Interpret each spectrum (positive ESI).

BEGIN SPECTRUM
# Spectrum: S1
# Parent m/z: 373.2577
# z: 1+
81.070|26 C6H9+
107.086|22 C8H11+
109.101|57 C8H13+
123.117|27 C9H15+
130.065|46
133.101|23 C10H13+
151.112|81 C10H15O+
169.122|84 C10H17O2+
170.060|100
296.127|28
END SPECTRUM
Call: Best ion formula, uncertain: C20H37O6+. Observed at 3.9 min.

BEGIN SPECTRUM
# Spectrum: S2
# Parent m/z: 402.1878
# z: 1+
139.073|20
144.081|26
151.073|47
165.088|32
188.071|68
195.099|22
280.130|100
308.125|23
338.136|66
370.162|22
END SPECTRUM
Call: Precursor loses CH4O to 370.162. By mass alone: 144.081 C10H10N+. No confident formula. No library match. Observed at 3.9 min.

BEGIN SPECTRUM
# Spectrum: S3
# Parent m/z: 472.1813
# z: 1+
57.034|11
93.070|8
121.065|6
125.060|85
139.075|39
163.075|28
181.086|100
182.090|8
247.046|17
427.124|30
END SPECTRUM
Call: Precursor loses C2H7N to 427.124. By mass alone: 139.075 C8H11O2+, 125.060 C7H9O2+, 121.065 C8H9O+, 93.070 C7H9+, 57.034 C3H5O+. No confident formula. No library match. Observed at 4.1 min.

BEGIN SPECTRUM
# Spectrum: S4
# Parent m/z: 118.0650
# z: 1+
53.039|9 C4H5+ (loss of C4H3N)
55.055|4
58.065|7
72.044|5
72.081|31
91.054|72 C7H7+ (loss of HCN)
95.049|28
105.045|6
115.054|6
118.065|100 C8H8N+ (precursor)
END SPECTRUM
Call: Best ion formula, uncertain: C8H8N+. Class: Benzene and substituted derivatives. Observed at 4.1 min.

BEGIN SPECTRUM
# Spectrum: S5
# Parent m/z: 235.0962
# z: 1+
161.096|19 C11H13O+ (loss of C2H2O3)
166.123|19
174.067|9
175.075|31 C11H11O2+ (loss of C2H4O2)
185.060|14 C12H9O2+ (loss of CH6O2)
189.090|31
191.070|17 C11H11O3+ (loss of C2H4O)
195.065|11 C10H11O4+ (loss of C3H4)
217.086|100 C13H13O3+ (loss of H2O)
235.096|57 C13H15O4+ (precursor)
END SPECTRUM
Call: Ion C13H15O4+, likely [M+H]+ of C13H14O4; structure open. Observed at 4.0 min.

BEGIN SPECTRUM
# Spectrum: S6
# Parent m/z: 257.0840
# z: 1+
109.101|3
119.086|5 C9H11+
123.044|99 C7H7O2+
124.047|3
137.060|3
137.096|6 C9H13O+
147.080|4
165.091|100 C10H13O2+ (loss of C2H4O2S)
166.094|5
257.082|14 C12H17O4S+ (precursor)
END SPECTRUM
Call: Best ion formula, uncertain: C12H17O4S+. Observed at 4.2 min.

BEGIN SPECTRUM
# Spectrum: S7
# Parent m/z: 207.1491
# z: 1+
69.070|3
84.960|10
125.986|2
143.997|4
163.123|19 C10H15N2+ (loss of C2H4O)
165.091|4
177.088|6
189.138|100 C12H17N2+ (loss of H2O)
190.142|6
207.149|68 C12H19N2O+ (precursor)
END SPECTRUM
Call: Ion C12H19N2O+, likely [M+H]+ of C12H18N2O; structure open. Observed at 3.8 min.

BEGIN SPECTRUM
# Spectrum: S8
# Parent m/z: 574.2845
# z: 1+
81.070|15 C6H9+
84.081|14 C5H10N+
99.044|15 C5H7O2+
102.091|11 C5H12NO+
115.039|10 C5H7O3+
123.117|42 C9H15+
159.065|76 C7H11O4+
216.123|100 C10H18NO4+
360.165|69 C16H26NO8+
574.286|50 C27H44NO12+ (precursor)
END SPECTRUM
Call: Best ion formula, uncertain: C27H44NO12+. Observed at 4.0 min.

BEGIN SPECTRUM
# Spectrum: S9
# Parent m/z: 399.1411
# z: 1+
125.060|6 C7H9O2+
151.073|11 C7H12NaO2+
165.088|6 C8H14NaO2+
203.068|32 C10H12NaO3+
219.063|81 C10H12NaO4+
220.066|4
221.078|9 C10H14NaO4+
337.159|8
381.179|6
399.141|100 C20H24NaO7+ (precursor)
END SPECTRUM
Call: Ion C20H24NaO7+, likely [M+Na]+ of C20H24O7; structure open. Observed at 4.1 min.

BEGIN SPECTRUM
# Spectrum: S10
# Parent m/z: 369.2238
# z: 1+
139.073|53 C6H12NaO2+
151.073|66 C7H12NaO2+
153.088|60 C7H14NaO2+
171.099|5 C7H16NaO3+
183.099|40 C8H16NaO3+
251.127|3
307.187|5 C16H28NaO4+ (loss of C2H6O2)
337.199|3 C17H30NaO5+ (loss of CH4O)
351.086|3
369.224|100 C18H34NaO6+ (precursor)
END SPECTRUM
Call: Best ion formula, uncertain: C18H34NaO6+. This ion alone may not settle the call. Observed at 4.1 min.

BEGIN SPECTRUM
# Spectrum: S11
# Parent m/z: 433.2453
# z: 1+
58.065|100 C3H8N+
137.060|34 C8H9O2+
160.076|91 C10H10NO+
163.075|36 C10H11O2+
214.118|54 C9H16N3O3+
219.102|31 C13H15O3+
238.156|36 C12H20N3O2+
289.072|33
334.093|44
403.164|43
END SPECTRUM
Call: Best ion formula, uncertain: C22H33N4O5+. A better scan would help confirm this. Observed at 4.2 min.
Candidates for C22H32N4O5 [M+H]+, with the chance of each: CC(C)CC1NC(=O)C(C)N(C)C(=O)CNC(=O)C(C(O)c2ccccc2)N(C)C1=O 0.14; something else 0.86

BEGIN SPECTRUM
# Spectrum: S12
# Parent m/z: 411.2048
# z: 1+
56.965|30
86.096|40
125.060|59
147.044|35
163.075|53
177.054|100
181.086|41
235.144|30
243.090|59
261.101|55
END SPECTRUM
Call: By mass alone: 125.060 C7H9O2+, 86.096 C5H12N+. Commonly read as 86.096 (leucine or isoleucine immonium), though other structures fit. No confident formula. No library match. Observed at 3.9 min.

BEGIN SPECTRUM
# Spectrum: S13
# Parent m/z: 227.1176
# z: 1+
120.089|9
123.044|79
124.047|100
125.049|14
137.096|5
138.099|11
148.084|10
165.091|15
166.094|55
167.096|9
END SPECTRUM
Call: Best ion formula, uncertain: C14H15N2O+. This ion alone may not settle the call. Some main peaks are unassigned, so the spectrum may be mixed. Observed at 4.2 min.

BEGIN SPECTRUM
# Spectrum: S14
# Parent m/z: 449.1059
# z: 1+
146.034|34 C7H7NaO2+•
161.057|6 C8H10NaO2+
175.036|9 C8H8NaO3+
187.073|5 C10H12NaO2+
203.068|22 C10H12NaO3+
204.076|100 C10H13NaO3+•
205.079|7
268.020|14 C10H13NaO3S2+•
269.027|22 C10H14NaO3S2+
449.106|85 C20H26NaO6S2+ (precursor)
END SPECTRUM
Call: Ion C20H26NaO6S2+, likely [M+Na]+ of C20H26O6S2; structure open. Observed at 4.1 min.

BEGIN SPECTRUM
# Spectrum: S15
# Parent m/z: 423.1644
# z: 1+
121.028|45 C7H5O2+
123.044|9 C7H7O2+
125.060|12 C7H9O2+
137.060|43 C8H9O2+
149.060|10 C9H9O2+
151.039|10 C8H7O3+
153.055|90 C8H9O3+
177.054|36 C10H9O3+
197.081|100 C10H13O4+
269.024|16
END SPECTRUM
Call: Ion C21H27O9+, likely [M+H]+ of C21H26O9; structure open. Observed at 3.9 min.

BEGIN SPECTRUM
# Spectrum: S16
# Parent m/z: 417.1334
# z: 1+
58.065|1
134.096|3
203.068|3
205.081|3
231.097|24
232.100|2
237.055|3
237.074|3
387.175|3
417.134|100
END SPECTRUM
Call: Best ion formula, uncertain: C20H26NaO6S+. This ion alone may not settle the call. Observed at 3.9 min.

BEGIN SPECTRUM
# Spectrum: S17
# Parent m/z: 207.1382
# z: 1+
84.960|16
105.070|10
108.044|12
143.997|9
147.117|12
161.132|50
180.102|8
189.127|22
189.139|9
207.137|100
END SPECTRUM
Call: Precursor loses H2O to 189.127, CH2O2 to 161.132, C2H4O2 to 147.117. By mass alone: 161.132 C12H17+, 147.117 C11H15+, 105.070 C8H9+. No confident formula. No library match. Observed at 3.9 min.

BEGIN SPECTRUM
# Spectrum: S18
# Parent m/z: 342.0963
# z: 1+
144.081|22 C10H10N+
147.044|9 C9H7O2+
161.060|11 C10H9O2+
171.044|8 C11H7O2+
173.060|6 C11H9O2+
173.107|7
189.055|100 C11H9O3+
190.058|8
203.118|12
215.118|8
END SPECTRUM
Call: Ion C18H16NO6+, likely [M+H]+ of C18H15NO6; structure open. Class: Benzene and substituted derivatives. Observed at 4.1 min.
Candidates for C18H15NO6 [M+H]+, with the chance of each: O=C(C=CC=Cc1ccc(O)c(O)c1)Nc1ccc(O)cc1C(=O)O (in silico) 0.15; O=C(C=CC=Cc1ccc(O)c(O)c1)Nc1cc(O)ccc1C(=O)O (in silico) 0.03; something else 0.82

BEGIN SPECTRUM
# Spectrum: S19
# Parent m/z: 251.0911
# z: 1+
100.021|32
123.044|10 C7H7O2+
174.067|22 C11H10O2+•
175.075|11 C11H11O2+ (loss of C2H4O3)
187.075|22 C12H11O2+ (loss of CH2O2 + H2O)
189.091|49 C12H13O2+ (loss of CH2O3)
205.086|10 C12H13O3+ (loss of CH2O2)
209.116|19
215.070|21 C13H11O3+ (loss of 2 H2O)
233.081|100 C13H13O4+ (loss of H2O)
END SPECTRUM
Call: [M+H]+ of C13H14O5; best candidate, uncertain: Citrinin, CC1=C2C(=COC(C)C2C)C(O)=C(C(=O)O)C1=O. Observed at 3.9 min.
Candidates for C13H14O5 [M+H]+, with the chance of each: Citrinin, CC1=C2C(=COC(C)C2C)C(O)=C(C(=O)O)C1=O 0.55; COc1cc(C2OCC3C(=O)OCC32)ccc1O 0.15; COc1ccc(C2OCC3C(=O)OCC32)cc1O 0.06; something else 0.24

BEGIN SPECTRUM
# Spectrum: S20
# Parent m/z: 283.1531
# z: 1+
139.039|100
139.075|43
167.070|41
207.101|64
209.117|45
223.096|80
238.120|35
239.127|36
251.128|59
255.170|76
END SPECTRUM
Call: Precursor loses CH4O to 251.128. By mass alone: 139.075 C8H11O2+, 139.039 C7H7O3+. No confident formula. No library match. Observed at 4.2 min.

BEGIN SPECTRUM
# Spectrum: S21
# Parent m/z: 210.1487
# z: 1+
69.070|29 C5H9+
81.070|47 C6H9+
107.085|34 C8H11+
109.065|23 C7H9O+
109.101|100 C8H13+
123.117|47 C9H15+ (loss of C3H5NO2)
133.101|37 C10H13+ (loss of C2H7NO2)
137.060|30 C8H9O2+ (loss of C4H11N)
151.112|91 C10H15O+ (loss of C2H5NO)
169.122|39 C10H17O2+ (loss of C2H3N)
END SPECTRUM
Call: Best ion formula, uncertain: C12H20NO2+. Observed at 3.9 min.

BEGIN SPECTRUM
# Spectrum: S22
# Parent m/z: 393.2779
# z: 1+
95.086|31 C7H11+
113.096|24 C7H13O+
125.060|35 C7H9O2+
137.060|42 C8H9O2+
149.023|34
161.060|20 C10H9O2+
163.075|25 C10H11O2+
181.086|59
197.081|100
393.278|58 C27H37O2+ (precursor)
END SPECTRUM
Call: Best ion formula, uncertain: C27H37O2+. This ion alone may not settle the call. Observed at 4.1 min.

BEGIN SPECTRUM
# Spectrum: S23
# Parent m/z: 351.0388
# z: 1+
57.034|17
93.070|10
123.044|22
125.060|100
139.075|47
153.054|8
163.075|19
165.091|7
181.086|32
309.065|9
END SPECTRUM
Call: By mass alone: 153.054 C8H9O3+, 139.075 C8H11O2+, 125.060 C7H9O2+, 123.044 C7H7O2+, 93.070 C7H9+, 57.034 C3H5O+. Ranked ion formulas (unconfirmed): C12H17O8P2+ (score 0.31, explains 84%). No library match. Observed at 4.2 min.

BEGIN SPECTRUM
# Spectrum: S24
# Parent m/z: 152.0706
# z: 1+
81.070|7 C6H9+ (loss of C2HNO2)
93.070|5 C7H9+ (loss of CHNO2)
105.070|4
107.085|13
109.101|7
110.060|100 C6H8NO+ (loss of C2H2O)
111.044|6 C6H7O2+ (loss of C2H3N)
111.063|4
133.101|5
152.070|9 C8H10NO2+ (precursor)
END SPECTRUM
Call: [M+H]+ of C8H9NO2; best candidate, uncertain: Acetaminophen, CC(=O)Nc1ccc(O)cc1. Observed at 4.1 min.
Candidates for C8H9NO2 [M+H]+, with the chance of each: Acetaminophen, CC(=O)Nc1ccc(O)cc1 0.50; 3-Acetamidophenol, CC(=O)Nc1cccc(O)c1 0.13; N-(6-oxocyclohexa-1,4-dien-1-yl)acetamide, CC(=O)NC1=CCC=CC1=O 0.03; something else 0.34

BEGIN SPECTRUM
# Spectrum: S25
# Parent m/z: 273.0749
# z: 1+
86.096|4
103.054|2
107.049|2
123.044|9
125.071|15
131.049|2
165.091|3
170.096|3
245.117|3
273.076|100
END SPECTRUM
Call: By mass alone: 165.091 C10H13O2+, 125.071 C6H9N2O+, 123.044 C7H7O2+, 107.049 C7H7O+, 103.054 C8H7+, 86.096 C5H12N+. Commonly read as 86.096 (leucine or isoleucine immonium), though other structures fit. No confident formula. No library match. Observed at 4.1 min.

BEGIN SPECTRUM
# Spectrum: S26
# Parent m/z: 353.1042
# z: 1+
125.023|100 C6H5O3+
125.060|31 C7H9O2+
137.060|18 C8H9O2+
157.049|83 C7H9O4+
163.075|31 C10H11O2+
171.011|24 C7H7O3S+
179.053|19 C10H11OS+
197.063|34 C10H13O2S+
243.069|30 C11H15O4S+
353.104|19 C17H21O6S+ (precursor)
END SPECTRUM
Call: Best ion formula, uncertain: C17H21O6S+. Observed at 4.1 min.

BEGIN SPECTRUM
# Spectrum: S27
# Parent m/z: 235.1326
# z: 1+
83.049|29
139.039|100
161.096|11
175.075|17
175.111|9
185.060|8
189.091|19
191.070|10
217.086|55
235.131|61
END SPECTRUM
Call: Precursor loses C2H6O to 189.091. By mass alone: 139.039 C7H7O3+, 83.049 C5H7O+. No confident formula. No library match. Observed at 4.2 min.

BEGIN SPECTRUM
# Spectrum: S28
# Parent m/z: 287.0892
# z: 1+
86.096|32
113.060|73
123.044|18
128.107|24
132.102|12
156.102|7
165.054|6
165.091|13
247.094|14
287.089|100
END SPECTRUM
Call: By mass alone: 165.091 C10H13O2+, 156.102 C8H14NO2+, 132.102 C6H14NO2+, 128.107 C7H14NO+, 123.044 C7H7O2+, 113.060 C6H9O2+, 86.096 C5H12N+. Commonly read as 86.096 (leucine or isoleucine immonium), though other structures fit. No confident formula. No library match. Observed at 4.1 min.

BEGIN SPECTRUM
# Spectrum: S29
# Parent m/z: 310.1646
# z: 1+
72.081|6
100.076|5
123.044|5 C7H7O2+
139.039|10 C7H7O3+
165.091|4
203.106|100 C13H15O2+
204.110|7
247.096|7 C14H15O4+ (loss of C2H9NO)
265.107|5 C14H17O5+ (loss of C2H7N)
282.170|5 C15H24NO4+ (loss of CO)
END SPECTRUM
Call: Ion C16H24NO5+, likely [M+NH4]+ of C16H20O5; structure open. Observed at 4.2 min.

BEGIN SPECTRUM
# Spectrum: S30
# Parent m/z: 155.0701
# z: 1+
67.054|10 C5H7+ (loss of C3H4O3)
81.070|12 C6H9+ (loss of C2H2O3)
83.085|10 C6H11+ (loss of C2O3)
95.085|9
109.065|10 C7H9O+ (loss of CH2O2)
109.101|16
127.039|11 C6H7O3+ (loss of C2H4)
137.023|18
137.060|13 C8H9O2+ (loss of H2O)
155.070|100 C8H11O3+ (precursor)
END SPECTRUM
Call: Composition C8H11O3+; not identified further. Observed at 4.0 min.

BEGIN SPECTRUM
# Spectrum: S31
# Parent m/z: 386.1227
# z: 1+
137.062|5
249.091|6 C17H13O2+
253.086|12 C16H13O3+
267.101|27 C17H15O3+
295.096|6 C18H15O4+ (loss of C2H5NO3)
313.107|35 C18H17O5+ (loss of C2H3NO2)
322.107|7 C19H16NO4+ (loss of CH2O2 + H2O)
368.112|100 C20H18NO6+ (loss of H2O)
369.116|14
386.123|14 C20H20NO7+ (precursor)
END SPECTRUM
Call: Best ion formula, uncertain: C20H20NO7+. Observed at 4.0 min.

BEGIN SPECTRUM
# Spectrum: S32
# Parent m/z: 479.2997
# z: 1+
85.065|22 C5H9O+
133.101|19 C10H13+
210.140|29 C16H18+•
223.148|52 C17H19+
265.158|42
283.169|100
301.179|38 C19H25O3+
319.190|78 C19H27O4+
461.289|30 C27H41O6+ (loss of H2O)
479.300|20 C27H43O7+ (precursor)
END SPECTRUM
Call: Ion C27H43O7+, likely [M+H]+ of C27H42O7; structure open. Class: Steroids and steroid derivatives. Observed at 4.0 min.

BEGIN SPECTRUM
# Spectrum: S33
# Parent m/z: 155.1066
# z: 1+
55.055|40 C4H7+
67.054|53 C5H7+ (loss of C4H8O2)
81.070|47 C6H9+ (loss of C3H6O2)
83.085|70 C6H11+ (loss of C3H4O2)
95.085|58 C7H11+ (loss of C2H4O2)
109.101|100 C8H13+ (loss of CH2O2)
127.039|37
137.023|64
137.060|41
155.106|45 C9H15O2+ (precursor)
END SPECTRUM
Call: Ion C9H15O2+, likely [M+H]+ of C9H14O2; structure open. Observed at 4.0 min.
Candidates for C9H14O2 [M+H]+, with the chance of each: 2-nonen-4-olide, CCCCCC1C=CC(=O)O1 0.12; something else 0.88

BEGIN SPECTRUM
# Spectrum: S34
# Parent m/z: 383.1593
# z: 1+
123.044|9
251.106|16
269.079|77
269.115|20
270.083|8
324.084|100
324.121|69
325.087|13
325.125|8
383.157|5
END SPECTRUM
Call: Best ion formula, uncertain: C21H23N2O5+. A better scan would help confirm this. Observed at 4.2 min.

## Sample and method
Source: Alternaria
MS platform: Q Exactive
Method: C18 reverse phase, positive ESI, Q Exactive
Time: 3 weeks
Material: fungal culture extract
Extract: ethyl acetate
Study: Chemical and Genetic Fungal Diversity
